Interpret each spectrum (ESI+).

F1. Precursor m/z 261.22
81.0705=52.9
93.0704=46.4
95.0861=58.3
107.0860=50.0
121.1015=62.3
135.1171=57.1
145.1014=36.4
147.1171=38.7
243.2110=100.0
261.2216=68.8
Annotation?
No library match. No confident formula. Low-mass fragments fit 147.1171 C11H15+, 145.1014 C11H13+, 135.1171 C10H15+, 107.0860 C8H11+, 95.0861 C7H11+, 93.0704 C7H9+, 81.0705 C6H9+. Retention time: 415 s.

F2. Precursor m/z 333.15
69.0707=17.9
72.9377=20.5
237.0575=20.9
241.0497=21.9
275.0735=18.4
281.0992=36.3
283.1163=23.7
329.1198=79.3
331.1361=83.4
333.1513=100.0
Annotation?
Probably not a sample metabolite as such: iron adduct ion, FeC16H27N3O+. A better scan would help confirm this. Estimated probability 0.69. Retention time: 415 s.

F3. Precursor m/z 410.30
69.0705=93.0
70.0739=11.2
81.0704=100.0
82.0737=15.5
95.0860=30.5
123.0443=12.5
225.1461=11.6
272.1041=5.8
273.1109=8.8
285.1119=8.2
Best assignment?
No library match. No confident formula. Low-mass fragments fit 123.0443 C7H7O2+, 95.0860 C7H11+, 81.0704 C6H9+. Retention time: 416 s.

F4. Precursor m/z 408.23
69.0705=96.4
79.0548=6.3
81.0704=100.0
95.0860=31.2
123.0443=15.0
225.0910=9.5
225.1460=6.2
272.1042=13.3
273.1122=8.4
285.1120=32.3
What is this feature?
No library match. No confident formula. Low-mass fragments fit 123.0443 C7H7O2+, 95.0860 C7H11+, 81.0704 C6H9+, 79.0548 C6H7+. Retention time: 416 s.

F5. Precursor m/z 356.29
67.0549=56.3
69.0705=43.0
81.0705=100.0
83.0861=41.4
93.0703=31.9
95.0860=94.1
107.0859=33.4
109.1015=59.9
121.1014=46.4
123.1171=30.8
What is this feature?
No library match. No confident formula. Low-mass fragments fit 123.1171 C9H15+, 109.1015 C8H13+, 107.0859 C8H11+, 95.0860 C7H11+, 93.0703 C7H9+, 83.0861 C6H11+, 81.0705 C6H9+. Retention time: 419 s.

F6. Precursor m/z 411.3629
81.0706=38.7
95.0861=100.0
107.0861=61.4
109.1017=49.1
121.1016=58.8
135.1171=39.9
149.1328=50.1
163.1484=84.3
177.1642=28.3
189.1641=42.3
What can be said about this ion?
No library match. No confident formula. Low-mass fragments fit 163.1484 C12H19+, 149.1328 C11H17+, 135.1171 C10H15+, 109.1017 C8H13+, 107.0861 C8H11+, 95.0861 C7H11+, 81.0706 C6H9+. Retention time: 420 s.

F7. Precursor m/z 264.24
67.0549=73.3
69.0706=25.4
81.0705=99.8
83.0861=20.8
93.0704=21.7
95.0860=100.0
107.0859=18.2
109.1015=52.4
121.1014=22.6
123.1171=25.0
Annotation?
Tentatively the lipid FA 18:2 (C18H32O2, [M+H-H2O]+). The selected precursor is its M+1 isotope peak. Estimated probability 0.50. Retention time: 420 s.

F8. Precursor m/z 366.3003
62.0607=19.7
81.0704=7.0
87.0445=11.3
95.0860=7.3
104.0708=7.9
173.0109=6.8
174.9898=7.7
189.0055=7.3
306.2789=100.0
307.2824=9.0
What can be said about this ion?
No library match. No confident formula. Low-mass fragments fit 104.0708 C4H10NO2+, 95.0860 C7H11+, 87.0445 C4H7O2+, 81.0704 C6H9+. Retention time: 423 s.

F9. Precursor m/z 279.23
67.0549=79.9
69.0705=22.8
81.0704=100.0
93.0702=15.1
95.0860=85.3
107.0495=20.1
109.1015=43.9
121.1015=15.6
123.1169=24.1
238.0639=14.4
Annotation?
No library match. No confident formula. Low-mass fragments fit 123.1169 C9H15+, 69.0705 C5H9+, 67.0549 C5H7+. Retention time: 423 s.

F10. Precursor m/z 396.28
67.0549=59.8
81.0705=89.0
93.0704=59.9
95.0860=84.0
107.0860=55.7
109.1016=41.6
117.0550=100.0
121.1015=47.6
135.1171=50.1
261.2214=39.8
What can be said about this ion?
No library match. No confident formula. Low-mass fragments fit 135.1171 C10H15+, 117.0550 C5H9O3+, 109.1016 C8H13+, 107.0860 C8H11+, 95.0860 C7H11+, 93.0704 C7H9+, 81.0705 C6H9+. Retention time: 424 s.

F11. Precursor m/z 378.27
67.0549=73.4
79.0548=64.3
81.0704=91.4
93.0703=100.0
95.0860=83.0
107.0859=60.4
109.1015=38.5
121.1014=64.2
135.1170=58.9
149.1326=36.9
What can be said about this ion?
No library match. No confident formula. Low-mass fragments fit 149.1326 C11H17+, 135.1170 C10H15+, 109.1015 C8H13+, 107.0859 C8H11+, 95.0860 C7H11+, 93.0703 C7H9+, 81.0704 C6H9+, 79.0548 C6H7+. Retention time: 425 s.

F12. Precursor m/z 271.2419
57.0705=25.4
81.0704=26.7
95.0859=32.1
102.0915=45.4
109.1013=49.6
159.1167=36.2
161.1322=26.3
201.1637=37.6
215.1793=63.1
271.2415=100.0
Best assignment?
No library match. No confident formula. Low-mass fragments fit 161.1322 C12H17+, 159.1167 C12H15+, 109.1013 C8H13+, 95.0859 C7H11+, 81.0704 C6H9+. Retention time: 426 s.

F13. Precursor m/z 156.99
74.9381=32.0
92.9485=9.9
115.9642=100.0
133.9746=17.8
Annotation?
Reads as inorganic or metal-containing ion. Estimated probability 0.80. Retention time: 426 s.

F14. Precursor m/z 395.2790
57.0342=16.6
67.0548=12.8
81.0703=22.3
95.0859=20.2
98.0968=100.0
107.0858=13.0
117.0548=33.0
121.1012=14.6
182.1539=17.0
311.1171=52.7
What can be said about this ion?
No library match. No confident formula. Low-mass fragments fit 117.0548 C5H9O3+, 107.0858 C8H11+, 98.0968 C6H12N+, 95.0859 C7H11+, 81.0703 C6H9+, 67.0548 C5H7+. Retention time: 427 s.

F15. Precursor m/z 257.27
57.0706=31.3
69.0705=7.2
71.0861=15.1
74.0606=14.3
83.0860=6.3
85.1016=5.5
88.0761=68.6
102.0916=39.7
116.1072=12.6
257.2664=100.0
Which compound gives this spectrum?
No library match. No confident formula. Retention time: 428 s.

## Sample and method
Organism: Euphorbiaceae
MS platform: Q-Exactive Plus
Preparation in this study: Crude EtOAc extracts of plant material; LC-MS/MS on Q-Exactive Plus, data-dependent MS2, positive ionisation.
Method: Q-Exactive Plus, ddMS2, positive mode
Setting: New Caledonia
Material: plant crude extract
Extract: ethyl acetate
Project: New Caledonian Euphorbiaceae part2
